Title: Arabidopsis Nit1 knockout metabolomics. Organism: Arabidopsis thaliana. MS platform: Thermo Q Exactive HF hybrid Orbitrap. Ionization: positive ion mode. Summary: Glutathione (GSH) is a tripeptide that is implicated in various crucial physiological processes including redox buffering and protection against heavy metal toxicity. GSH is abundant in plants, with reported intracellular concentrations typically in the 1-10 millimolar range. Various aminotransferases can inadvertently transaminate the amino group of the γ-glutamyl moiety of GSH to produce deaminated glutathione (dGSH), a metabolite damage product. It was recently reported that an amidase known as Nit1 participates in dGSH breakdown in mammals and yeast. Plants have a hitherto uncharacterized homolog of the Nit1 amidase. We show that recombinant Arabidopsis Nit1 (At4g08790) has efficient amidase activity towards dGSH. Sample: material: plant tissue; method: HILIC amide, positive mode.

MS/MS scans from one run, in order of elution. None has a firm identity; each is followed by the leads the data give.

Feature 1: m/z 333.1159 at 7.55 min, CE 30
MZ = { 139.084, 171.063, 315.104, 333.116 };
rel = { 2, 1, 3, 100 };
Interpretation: Composition C12H22NaO9+; not identified further.

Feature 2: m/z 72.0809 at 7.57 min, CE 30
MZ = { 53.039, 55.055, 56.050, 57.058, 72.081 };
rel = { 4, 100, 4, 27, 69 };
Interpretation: Composition C4H10N+; not identified further. Possibly formed in the source.
Peak formulas, by exact mass: m/z 72.081 C4H10N+ precursor; m/z 56.050 C3H6N+ (CH4 lost); m/z 55.055 C4H7+ (NH3 lost)

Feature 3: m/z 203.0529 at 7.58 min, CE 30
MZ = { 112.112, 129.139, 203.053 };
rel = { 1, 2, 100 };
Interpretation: Best ion formula, uncertain: C6H12NaO6+. A better scan would help confirm this.

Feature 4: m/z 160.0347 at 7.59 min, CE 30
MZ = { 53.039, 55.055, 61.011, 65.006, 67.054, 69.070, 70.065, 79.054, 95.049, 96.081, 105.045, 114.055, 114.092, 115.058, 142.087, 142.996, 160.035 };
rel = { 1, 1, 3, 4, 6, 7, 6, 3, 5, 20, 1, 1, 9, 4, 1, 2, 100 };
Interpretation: Not annotated.

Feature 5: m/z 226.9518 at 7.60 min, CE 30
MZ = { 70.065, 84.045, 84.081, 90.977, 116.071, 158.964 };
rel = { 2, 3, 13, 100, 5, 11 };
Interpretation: Likely salt cluster ion: C3H3O6Na4+.

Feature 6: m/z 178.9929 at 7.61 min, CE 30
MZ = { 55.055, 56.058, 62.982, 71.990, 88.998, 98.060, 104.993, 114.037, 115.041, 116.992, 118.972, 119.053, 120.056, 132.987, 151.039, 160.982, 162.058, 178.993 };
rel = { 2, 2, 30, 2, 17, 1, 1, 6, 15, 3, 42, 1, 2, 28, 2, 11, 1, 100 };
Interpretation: Mass differences fit H2O to 160.982, CH2O2 to 132.987, C2H4O2 to 118.972.

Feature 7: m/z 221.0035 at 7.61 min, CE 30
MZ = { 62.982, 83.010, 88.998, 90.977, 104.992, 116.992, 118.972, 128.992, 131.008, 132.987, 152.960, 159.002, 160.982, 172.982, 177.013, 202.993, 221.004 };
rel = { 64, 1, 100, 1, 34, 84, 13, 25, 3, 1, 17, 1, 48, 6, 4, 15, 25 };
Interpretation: Mass differences fit H2O to 202.993, C2H4O2 to 160.982.

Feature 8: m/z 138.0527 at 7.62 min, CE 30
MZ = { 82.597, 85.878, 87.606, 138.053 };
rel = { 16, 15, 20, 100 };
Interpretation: Composition C5H9NNaO2+; not identified further. Another ion of the same compound would help confirm this.
